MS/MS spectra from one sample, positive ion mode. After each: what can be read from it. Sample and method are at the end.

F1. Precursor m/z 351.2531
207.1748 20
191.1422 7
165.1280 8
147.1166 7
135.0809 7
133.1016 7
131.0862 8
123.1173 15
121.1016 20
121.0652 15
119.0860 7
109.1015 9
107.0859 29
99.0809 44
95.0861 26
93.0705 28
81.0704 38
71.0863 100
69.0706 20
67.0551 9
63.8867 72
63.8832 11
Low-mass fragments fit 165.1280 C11H17O+, 147.1166 C11H15+, 135.0809 C9H11O+, 133.1016 C10H13+, 131.0862 C10H11+, 123.1173 C9H15+, 121.1016 C9H13+, 121.0652 C8H9O+, 119.0860 C9H11+, 109.1015 C8H13+, 107.0859 C8H11+, 99.0809 C6H11O+, 95.0861 C7H11+, 93.0705 C7H9+, 81.0704 C6H9+. Observed at 10.5 min.

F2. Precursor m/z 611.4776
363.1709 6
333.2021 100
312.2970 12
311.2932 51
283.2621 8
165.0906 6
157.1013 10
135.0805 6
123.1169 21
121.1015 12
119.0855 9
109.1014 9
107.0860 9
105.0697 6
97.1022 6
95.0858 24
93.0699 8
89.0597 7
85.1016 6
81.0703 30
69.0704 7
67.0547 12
Low-mass fragments fit 157.1013 C12H13+, 135.0805 C9H11O+, 123.1169 C9H15+, 121.1015 C9H13+, 119.0855 C9H11+, 109.1014 C8H13+, 107.0860 C8H11+, 105.0697 C8H9+, 95.0858 C7H11+, 93.0699 C7H9+, 89.0597 C4H9O2+, 85.1016 C6H13+, 81.0703 C6H9+, 69.0704 C5H9+, 67.0547 C5H7+. Observed at 10.6 min.

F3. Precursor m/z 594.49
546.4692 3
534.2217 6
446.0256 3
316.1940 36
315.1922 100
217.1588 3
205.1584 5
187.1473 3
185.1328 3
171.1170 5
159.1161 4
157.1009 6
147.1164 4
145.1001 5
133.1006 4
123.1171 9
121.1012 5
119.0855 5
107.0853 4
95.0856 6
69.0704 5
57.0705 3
Low-mass fragments fit 171.1170 C13H15+, 157.1009 C12H13+, 123.1171 C9H15+, 121.1012 C9H13+, 95.0856 C7H11+. Observed at 10.8 min.

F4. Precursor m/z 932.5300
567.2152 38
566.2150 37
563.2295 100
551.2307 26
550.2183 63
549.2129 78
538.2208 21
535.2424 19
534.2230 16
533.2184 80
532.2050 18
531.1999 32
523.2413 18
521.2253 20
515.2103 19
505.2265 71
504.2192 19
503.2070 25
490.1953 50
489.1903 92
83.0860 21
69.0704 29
Low-mass fragments fit 83.0860 C6H11+, 69.0704 C5H9+. Observed at 10.8 min.

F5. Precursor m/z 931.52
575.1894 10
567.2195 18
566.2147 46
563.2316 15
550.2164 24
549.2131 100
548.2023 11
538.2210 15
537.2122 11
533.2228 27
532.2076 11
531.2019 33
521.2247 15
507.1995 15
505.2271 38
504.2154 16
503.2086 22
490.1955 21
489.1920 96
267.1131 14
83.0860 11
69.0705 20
Low-mass fragments fit 83.0860 C6H11+, 69.0705 C5H9+. Observed at 10.9 min.

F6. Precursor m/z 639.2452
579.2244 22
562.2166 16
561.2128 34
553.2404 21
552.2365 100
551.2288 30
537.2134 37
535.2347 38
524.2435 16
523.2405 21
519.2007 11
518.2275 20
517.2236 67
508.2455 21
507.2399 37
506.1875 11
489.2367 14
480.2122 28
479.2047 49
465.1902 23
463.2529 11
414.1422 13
Unassigned. Observed at 10.9 min.

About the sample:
Organism or sample type: Euphorbiaceae
MS platform: Q-Exactive Plus
Study design: A collection of crude ethyl acetate extracts from New Caledonian Euphorbiaceae plant species, profiled by untargeted LC-MS/MS for natural product discovery and molecular networking. Each run is a different plant sample, so there is no designed comparison between conditions.
Preparation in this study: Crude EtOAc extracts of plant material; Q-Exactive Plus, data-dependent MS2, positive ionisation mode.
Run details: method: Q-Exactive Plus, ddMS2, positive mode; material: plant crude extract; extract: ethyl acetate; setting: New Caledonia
Dataset: New Caledonian Euphorbiaceae part1
Tags: euphorbiaceae, new-caledonia
Accession: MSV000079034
